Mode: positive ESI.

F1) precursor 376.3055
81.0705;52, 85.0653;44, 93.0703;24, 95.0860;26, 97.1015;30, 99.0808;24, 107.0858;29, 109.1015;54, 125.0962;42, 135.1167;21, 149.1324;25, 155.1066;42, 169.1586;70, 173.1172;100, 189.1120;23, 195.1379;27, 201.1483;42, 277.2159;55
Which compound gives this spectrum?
Likely formula C20H38O5 ([M+NH4]+, ion C20H42NO5+). Elutes at 286 s.
Peaks:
- 277.2159 C18H29O2+ (loss of C2H13NO3)
- 201.1483 C11H21O3+
- 195.1379 C12H19O2+
- 189.1120 C9H17O4+
- 173.1172 C9H17O3+
- 169.1586 C11H21O+
- 155.1066 C9H15O2+
- 149.1324 C11H17+
- 135.1167 C10H15+
- 125.0962 C8H13O+
- 109.1015 C8H13+
- 107.0858 C8H11+
- 99.0808 C6H11O+
- 97.1015 C7H13+
- 95.0860 C7H11+
- 93.0703 C7H9+
- 85.0653 C5H9O+
- 81.0705 C6H9+

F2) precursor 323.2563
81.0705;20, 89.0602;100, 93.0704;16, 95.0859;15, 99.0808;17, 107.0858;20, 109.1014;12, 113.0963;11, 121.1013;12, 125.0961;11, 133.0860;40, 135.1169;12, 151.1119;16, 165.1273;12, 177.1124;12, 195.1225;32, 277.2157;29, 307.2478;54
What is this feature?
Likely formula C20H34O3 ([M+H]+, ion C20H35O3+). Elutes at 286 s.
Peaks:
- 277.2157 C18H29O2+ (loss of C2H6O)
- 165.1273 C11H17O+
- 151.1119 C10H15O+
- 135.1169 C10H15+
- 125.0961 C8H13O+
- 121.1013 C9H13+
- 113.0963 C7H13O+
- 109.1014 C8H13+
- 107.0858 C8H11+
- 99.0808 C6H11O+
- 95.0859 C7H11+
- 93.0704 C7H9+
- 81.0705 C6H9+

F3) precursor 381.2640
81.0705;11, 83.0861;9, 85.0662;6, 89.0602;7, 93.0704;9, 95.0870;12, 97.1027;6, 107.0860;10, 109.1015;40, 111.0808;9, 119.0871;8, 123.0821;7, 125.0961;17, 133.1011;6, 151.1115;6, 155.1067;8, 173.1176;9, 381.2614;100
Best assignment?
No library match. No confident formula. Small ions: 173.1176 C9H17O3+, 155.1067 C9H15O2+, 133.1011 C10H13+, 125.0961 C8H13O+, 111.0808 C7H11O+, 109.1015 C8H13+, 107.0860 C8H11+, 93.0704 C7H9+, 89.0602 C4H9O2+, 83.0861 C6H11+, 81.0705 C6H9+. Commonly read as 89.0602 (polyethylene glycol unit), though other structures fit. Elutes at 287 s.

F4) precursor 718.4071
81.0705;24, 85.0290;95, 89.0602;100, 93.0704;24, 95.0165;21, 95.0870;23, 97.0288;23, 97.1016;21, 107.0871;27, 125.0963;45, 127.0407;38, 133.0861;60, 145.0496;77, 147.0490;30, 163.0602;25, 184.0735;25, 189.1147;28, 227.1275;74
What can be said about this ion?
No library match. No confident formula. Small ions: 133.0861 C6H13O3+, 125.0963 C8H13O+, 97.1016 C7H13+, 97.0288 C5H5O2+, 93.0704 C7H9+, 89.0602 C4H9O2+, 85.0290 C4H5O2+, 81.0705 C6H9+. Commonly read as 133.0861 (polyethylene glycol unit), 89.0602 (polyethylene glycol unit), though other structures fit. Elutes at 288 s.

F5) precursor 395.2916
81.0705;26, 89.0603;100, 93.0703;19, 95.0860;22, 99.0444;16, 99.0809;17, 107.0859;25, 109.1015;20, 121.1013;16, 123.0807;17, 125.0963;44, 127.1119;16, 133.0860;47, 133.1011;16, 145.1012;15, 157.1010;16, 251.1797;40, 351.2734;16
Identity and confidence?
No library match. Ranked ion formulas (unconfirmed): C20H44O5P+ (85% of fragment height). Small ions: 157.1010 C12H13+, 145.1012 C11H13+, 133.1011 C10H13+, 133.0860 C6H13O3+, 127.1119 C8H15O+, 125.0963 C8H13O+, 123.0807 C8H11O+, 121.1013 C9H13+, 109.1015 C8H13+, 107.0859 C8H11+, 99.0809 C6H11O+, 99.0444 C5H7O2+, 95.0860 C7H11+, 93.0703 C7H9+, 89.0603 C4H9O2+, 81.0705 C6H9+. Commonly read as 133.0860 (polyethylene glycol unit), 89.0603 (polyethylene glycol unit), though other structures fit. Elutes at 289 s.

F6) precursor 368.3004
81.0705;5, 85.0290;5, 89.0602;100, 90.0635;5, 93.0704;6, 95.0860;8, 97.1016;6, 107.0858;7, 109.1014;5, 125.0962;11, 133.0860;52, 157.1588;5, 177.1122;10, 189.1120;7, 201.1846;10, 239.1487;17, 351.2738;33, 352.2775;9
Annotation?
[M+NH4]+ of C18H38O6; a weak lead is 3,6,9,12,15-Pentaoxatricosan-1-ol, CCCCCCCCOCCOCCOCCOCCOCCO or something close to it. Likely class: Organooxygen compounds. Elutes at 290 s.
Peaks:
- 351.2738 C18H39O6+ (loss of NH3)
- 239.1487 C10H23O6+
- 201.1846 C12H25O2+
- 189.1120 C9H17O4+
- 177.1122 C8H17O4+
- 157.1588 C10H21O+
- 133.0860 C6H13O3+
- 125.0962 C8H13O+
- 109.1014 C8H13+
- 107.0858 C8H11+
- 97.1016 C7H13+
- 95.0860 C7H11+
- 93.0704 C7H9+
- 89.0602 C4H9O2+
- 85.0290 C4H5O2+
- 81.0705 C6H9+
Chance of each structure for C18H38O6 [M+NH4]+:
- 3,6,9,12,15-Pentaoxatricosan-1-ol, CCCCCCCCOCCOCCOCCOCCOCCO: 0.36
- not listed: 0.64

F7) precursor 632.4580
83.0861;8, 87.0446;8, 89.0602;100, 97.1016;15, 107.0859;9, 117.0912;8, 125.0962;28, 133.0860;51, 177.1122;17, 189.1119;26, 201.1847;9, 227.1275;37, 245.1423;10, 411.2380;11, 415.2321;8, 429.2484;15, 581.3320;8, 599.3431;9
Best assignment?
[M+NH4]+ of C30H62O12; a weak lead is CCCCCCCCOCCOCCOCCOCCOCCOCCOCCOCCOCCOCCOCCO or something close to it. Likely class: Organooxygen compounds. Elutes at 290 s.
Peaks:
- 227.1275 C12H19O4+
- 201.1847 C12H25O2+
- 189.1119 C9H17O4+
- 177.1122 C8H17O4+
- 133.0860 C6H13O3+
- 125.0962 C8H13O+
- 117.0912 C6H13O2+
- 107.0859 C8H11+
- 97.1016 C7H13+
- 89.0602 C4H9O2+
- 87.0446 C4H7O2+
- 83.0861 C6H11+
Chance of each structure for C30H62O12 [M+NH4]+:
- CCCCCCCCOCCOCCOCCOCCOCCOCCOCCOCCOCCOCCOCCO: 0.37
- not listed: 0.63

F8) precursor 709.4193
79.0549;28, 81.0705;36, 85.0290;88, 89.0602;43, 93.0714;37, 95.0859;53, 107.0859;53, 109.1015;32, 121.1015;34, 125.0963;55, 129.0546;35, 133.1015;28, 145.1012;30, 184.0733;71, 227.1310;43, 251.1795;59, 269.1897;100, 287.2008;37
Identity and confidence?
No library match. No confident formula. Small ions: 145.1012 C11H13+, 133.1015 C10H13+, 129.0546 C6H9O3+, 125.0963 C8H13O+, 121.1015 C9H13+, 109.1015 C8H13+, 107.0859 C8H11+, 95.0859 C7H11+, 89.0602 C4H9O2+, 85.0290 C4H5O2+, 81.0705 C6H9+, 79.0549 C6H7+. Commonly read as 89.0602 (polyethylene glycol unit), though other structures fit. Elutes at 290 s.

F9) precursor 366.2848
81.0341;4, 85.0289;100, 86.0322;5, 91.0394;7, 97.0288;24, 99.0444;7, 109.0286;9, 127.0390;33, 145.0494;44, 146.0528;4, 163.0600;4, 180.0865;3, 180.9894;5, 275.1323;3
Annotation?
[M+NH4]+ of C18H36O6; a weak lead is Lauryl glucoside, CCCCCCCCCCCCOC1OC(CO)C(O)C(O)C1O or something close to it. Elutes at 292 s.
Peaks:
- 163.0600 C6H11O5+
- 145.0494 C6H9O4+
- 127.0390 C6H7O3+
- 109.0286 C6H5O2+
- 99.0444 C5H7O2+
- 97.0288 C5H5O2+
- 91.0394 C3H7O3+
- 85.0289 C4H5O2+
- 81.0341 C5H5O+
Chance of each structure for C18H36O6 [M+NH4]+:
- Lauryl glucoside, CCCCCCCCCCCCOC1OC(CO)C(O)C(O)C1O: 0.34
- 2-dodecan-2-yloxy-6-(hydroxymethyl)oxane-3,4,5-triol, CCCCCCCCCCC(C)OC1OC(CO)C(O)C(O)C1O: 0.04
- not listed: 0.62

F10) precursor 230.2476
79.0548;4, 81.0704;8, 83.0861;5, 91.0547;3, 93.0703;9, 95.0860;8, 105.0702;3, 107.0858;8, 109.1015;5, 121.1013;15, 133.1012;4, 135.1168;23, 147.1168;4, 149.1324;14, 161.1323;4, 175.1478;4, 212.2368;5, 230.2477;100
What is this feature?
Tentative composition C14H32NO+. Elutes at 293 s.

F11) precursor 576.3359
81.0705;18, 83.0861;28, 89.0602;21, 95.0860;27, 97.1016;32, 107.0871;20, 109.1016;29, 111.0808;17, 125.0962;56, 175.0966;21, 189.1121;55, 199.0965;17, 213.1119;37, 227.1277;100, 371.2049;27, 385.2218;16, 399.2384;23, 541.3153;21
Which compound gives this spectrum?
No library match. No confident formula. Small ions: 125.0962 C8H13O+, 111.0808 C7H11O+, 109.1016 C8H13+, 97.1016 C7H13+, 95.0860 C7H11+, 89.0602 C4H9O2+, 83.0861 C6H11+, 81.0705 C6H9+. Commonly read as 89.0602 (polyethylene glycol unit), though other structures fit. Elutes at 295 s.

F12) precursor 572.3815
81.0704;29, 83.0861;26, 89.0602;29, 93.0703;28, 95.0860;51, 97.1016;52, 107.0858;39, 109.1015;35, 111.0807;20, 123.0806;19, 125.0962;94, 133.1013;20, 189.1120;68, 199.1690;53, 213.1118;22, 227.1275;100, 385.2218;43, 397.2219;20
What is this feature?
Tentative composition C30H54NO9+. The call may need more than this one scan. Elutes at 297 s.
Peaks:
- 397.2219 C21H33O7+
- 385.2218 C20H33O7+
- 227.1275 C12H19O4+
- 213.1118 C11H17O4+
- 199.1690 C12H23O2+
- 189.1120 C9H17O4+
- 133.1013 C10H13+
- 125.0962 C8H13O+
- 123.0806 C8H11O+
- 111.0807 C7H11O+
- 109.1015 C8H13+
- 107.0858 C8H11+
- 97.1016 C7H13+
- 95.0860 C7H11+
- 93.0703 C7H9+
- 89.0602 C4H9O2+
- 83.0861 C6H11+
- 81.0704 C6H9+

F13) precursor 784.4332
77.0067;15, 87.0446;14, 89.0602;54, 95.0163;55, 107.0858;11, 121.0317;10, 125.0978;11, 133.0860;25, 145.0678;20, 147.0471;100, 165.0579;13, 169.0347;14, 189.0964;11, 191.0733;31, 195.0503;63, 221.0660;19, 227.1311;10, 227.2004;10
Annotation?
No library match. No confident formula. Small ions: 133.0860 C6H13O3+, 107.0858 C8H11+, 89.0602 C4H9O2+, 87.0446 C4H7O2+. Commonly read as 133.0860 (polyethylene glycol unit), 89.0602 (polyethylene glycol unit), though other structures fit. Elutes at 297 s.

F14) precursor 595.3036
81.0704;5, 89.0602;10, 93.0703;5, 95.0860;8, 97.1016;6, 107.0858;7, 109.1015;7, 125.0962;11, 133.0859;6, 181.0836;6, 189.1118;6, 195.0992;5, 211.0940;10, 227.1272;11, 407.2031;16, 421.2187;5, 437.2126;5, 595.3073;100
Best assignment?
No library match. No confident formula. Small ions: 133.0859 C6H13O3+, 125.0962 C8H13O+, 109.1015 C8H13+, 107.0858 C8H11+, 97.1016 C7H13+, 95.0860 C7H11+, 93.0703 C7H9+, 89.0602 C4H9O2+, 81.0704 C6H9+. Commonly read as 133.0859 (polyethylene glycol unit), 89.0602 (polyethylene glycol unit), though other structures fit. Elutes at 299 s.

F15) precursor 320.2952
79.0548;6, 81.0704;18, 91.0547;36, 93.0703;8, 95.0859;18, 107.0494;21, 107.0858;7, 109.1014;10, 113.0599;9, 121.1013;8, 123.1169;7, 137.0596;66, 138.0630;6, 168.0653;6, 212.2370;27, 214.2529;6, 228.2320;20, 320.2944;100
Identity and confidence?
The ion is C21H38NO+. Elutes at 299 s.
Peaks:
- 320.2944 C21H38NO+ (precursor)
- 228.2320 C14H30NO+ (loss of C7H8)
- 214.2529 C14H32N+
- 212.2370 C14H30N+
- 123.1169 C9H15+
- 121.1013 C9H13+
- 109.1014 C8H13+
- 107.0858 C8H11+
- 107.0494 C7H7O+
- 95.0859 C7H11+
- 93.0703 C7H9+
- 91.0547 C7H7+
- 81.0704 C6H9+
- 79.0548 C6H7+

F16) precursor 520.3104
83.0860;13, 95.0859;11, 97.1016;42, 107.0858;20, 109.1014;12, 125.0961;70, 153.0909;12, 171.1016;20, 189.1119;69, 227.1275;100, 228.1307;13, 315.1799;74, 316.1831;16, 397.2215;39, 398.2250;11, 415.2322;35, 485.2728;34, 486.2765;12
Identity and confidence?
Tentative composition C25H46NO10+. Elutes at 299 s.
Peaks:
- 415.2322 C21H35O8+
- 315.1799 C16H27O6+
- 227.1275 C12H19O4+
- 189.1119 C9H17O4+
- 171.1016 C9H15O3+
- 153.0909 C9H13O2+
- 125.0961 C8H13O+
- 109.1014 C8H13+
- 107.0858 C8H11+
- 97.1016 C7H13+
- 95.0859 C7H11+
- 83.0860 C6H11+

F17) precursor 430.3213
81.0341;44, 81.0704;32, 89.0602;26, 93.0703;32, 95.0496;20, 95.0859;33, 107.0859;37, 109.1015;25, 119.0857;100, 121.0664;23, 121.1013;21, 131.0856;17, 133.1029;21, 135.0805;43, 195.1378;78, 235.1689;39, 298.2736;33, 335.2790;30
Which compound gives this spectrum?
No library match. No confident formula. Small ions: 135.0805 C9H11O+, 131.0856 C10H11+, 121.1013 C9H13+, 119.0857 C9H11+, 109.1015 C8H13+, 107.0859 C8H11+, 95.0859 C7H11+, 95.0496 C6H7O+, 93.0703 C7H9+, 89.0602 C4H9O2+, 81.0704 C6H9+, 81.0341 C5H5O+. Commonly read as 89.0602 (polyethylene glycol unit), though other structures fit. Elutes at 301 s.

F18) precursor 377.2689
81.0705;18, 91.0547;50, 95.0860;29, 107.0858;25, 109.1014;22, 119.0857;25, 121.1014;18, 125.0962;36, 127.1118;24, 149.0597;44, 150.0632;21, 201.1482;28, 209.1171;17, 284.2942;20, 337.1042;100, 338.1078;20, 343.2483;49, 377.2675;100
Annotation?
Tentative composition C23H37O4+. Elutes at 301 s.
Peaks:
- 377.2675 C23H37O4+ (precursor)
- 209.1171 C12H17O3+
- 201.1482 C11H21O3+
- 149.0597 C9H9O2+
- 127.1118 C8H15O+
- 125.0962 C8H13O+
- 121.1014 C9H13+
- 119.0857 C9H11+
- 109.1014 C8H13+
- 107.0858 C8H11+
- 95.0860 C7H11+
- 91.0547 C7H7+
- 81.0705 C6H9+

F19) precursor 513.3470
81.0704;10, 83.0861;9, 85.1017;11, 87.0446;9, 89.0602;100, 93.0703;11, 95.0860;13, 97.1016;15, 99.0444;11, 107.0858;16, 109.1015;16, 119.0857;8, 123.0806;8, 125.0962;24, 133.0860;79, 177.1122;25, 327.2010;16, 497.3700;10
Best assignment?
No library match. No confident formula. Small ions: 133.0860 C6H13O3+, 125.0962 C8H13O+, 123.0806 C8H11O+, 119.0857 C9H11+, 109.1015 C8H13+, 107.0858 C8H11+, 99.0444 C5H7O2+, 97.1016 C7H13+, 95.0860 C7H11+, 93.0703 C7H9+, 89.0602 C4H9O2+, 87.0446 C4H7O2+, 85.1017 C6H13+, 83.0861 C6H11+, 81.0704 C6H9+. Commonly read as 133.0860 (polyethylene glycol unit), 89.0602 (polyethylene glycol unit), though other structures fit. Elutes at 301 s.

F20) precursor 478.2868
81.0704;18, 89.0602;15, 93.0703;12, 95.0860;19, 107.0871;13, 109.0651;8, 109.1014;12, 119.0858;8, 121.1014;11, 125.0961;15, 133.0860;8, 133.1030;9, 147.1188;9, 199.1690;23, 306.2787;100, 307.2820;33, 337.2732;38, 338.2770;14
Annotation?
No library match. No confident formula. Small ions: 133.0860 C6H13O3+, 125.0961 C8H13O+, 121.1014 C9H13+, 119.0858 C9H11+, 109.1014 C8H13+, 109.0651 C7H9O+, 95.0860 C7H11+, 93.0703 C7H9+, 89.0602 C4H9O2+, 81.0704 C6H9+. Elutes at 303 s.

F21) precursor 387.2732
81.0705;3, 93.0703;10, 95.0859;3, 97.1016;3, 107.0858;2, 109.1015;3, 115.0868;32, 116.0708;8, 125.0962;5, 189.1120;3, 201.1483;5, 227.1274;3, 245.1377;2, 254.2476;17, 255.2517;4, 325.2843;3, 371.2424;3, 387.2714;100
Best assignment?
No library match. No confident formula. Small ions: 125.0962 C8H13O+, 116.0708 C5H10NO2+, 115.0868 C5H11N2O+, 109.1015 C8H13+, 107.0858 C8H11+, 97.1016 C7H13+, 95.0859 C7H11+, 93.0703 C7H9+, 81.0705 C6H9+. Elutes at 304 s.

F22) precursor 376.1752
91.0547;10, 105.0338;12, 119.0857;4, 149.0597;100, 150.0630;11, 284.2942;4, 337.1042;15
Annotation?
Likely Triethylene glycol dibenzoate, O=C(OCCOCCOCCOC(=O)c1ccccc1)c1ccccc1 (C20H22O6, [M+NH4]+). Elutes at 304 s.
Peaks:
- 149.0597 C9H9O2+ (piece *CCOC(=O)c1ccccc1)
- 105.0338 C7H5O+ benzoyl
- 91.0547 C7H7+
Chance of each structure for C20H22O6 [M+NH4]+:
- Triethylene glycol dibenzoate, O=C(OCCOCCOCCOC(=O)c1ccccc1)c1ccccc1: 0.87
- not listed: 0.13

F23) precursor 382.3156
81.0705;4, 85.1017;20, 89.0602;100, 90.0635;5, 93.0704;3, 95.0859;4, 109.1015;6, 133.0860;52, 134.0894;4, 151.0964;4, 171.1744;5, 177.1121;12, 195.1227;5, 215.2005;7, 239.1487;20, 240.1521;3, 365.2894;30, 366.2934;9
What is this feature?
[M+NH4]+ of C19H40O6; a weak lead is 3,6,9,12,15-Pentaoxatetracosan-1-ol, CCCCCCCCCOCCOCCOCCOCCOCCO or something close to it. Elutes at 304 s.
Peaks:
- 365.2894 C19H41O6+ (loss of NH3)
- 239.1487 C10H23O6+
- 195.1227 C8H19O5+
- 177.1121 C8H17O4+
- 171.1744 C11H23O+
- 133.0860 C6H13O3+
- 109.1015 C8H13+
- 89.0602 C4H9O2+
- 85.1017 C6H13+
Chance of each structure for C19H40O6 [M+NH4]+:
- 3,6,9,12,15-Pentaoxatetracosan-1-ol, CCCCCCCCCOCCOCCOCCOCCOCCO: 0.32
- not listed: 0.68

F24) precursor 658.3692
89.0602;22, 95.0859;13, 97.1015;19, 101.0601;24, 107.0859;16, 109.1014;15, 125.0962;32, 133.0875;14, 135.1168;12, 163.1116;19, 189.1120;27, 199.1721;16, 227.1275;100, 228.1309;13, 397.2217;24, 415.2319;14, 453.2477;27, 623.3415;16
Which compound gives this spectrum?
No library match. Ranked ion formulas (unconfirmed): C35H52N3O9+ (83% of fragment height). Small ions: 135.1168 C10H15+, 125.0962 C8H13O+, 109.1014 C8H13+, 107.0859 C8H11+, 101.0601 C5H9O2+, 97.1015 C7H13+, 95.0859 C7H11+, 89.0602 C4H9O2+. Commonly read as 89.0602 (polyethylene glycol unit), though other structures fit. Elutes at 305 s.

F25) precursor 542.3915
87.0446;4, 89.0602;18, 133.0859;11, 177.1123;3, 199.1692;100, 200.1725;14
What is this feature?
Likely CCCCCCCCCC(=O)OCCOCCOCCOCCOCCOCCOCCOCCO (C26H52O10, [M+NH4]+). Elutes at 306 s.
Peaks:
- 199.1692 C12H23O2+ (piece *CCOC(=O)CCCCCCCCC)
- 133.0859 C6H13O3+ (piece *CCOCCOCCO)
- 89.0602 C4H9O2+ (piece *CCOCCO)
- 87.0446 C4H7O2+
Chance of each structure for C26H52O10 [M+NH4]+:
- CCCCCCCCCC(=O)OCCOCCOCCOCCOCCOCCOCCOCCO: 0.71
- not listed: 0.29

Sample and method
Listed for the study as a whole: Homo sapiens, environmental samples
Mass spectrometer: Orbitrap (Q-Exactive)
Study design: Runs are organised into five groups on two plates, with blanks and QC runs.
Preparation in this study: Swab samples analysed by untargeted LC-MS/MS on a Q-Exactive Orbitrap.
Material: swab
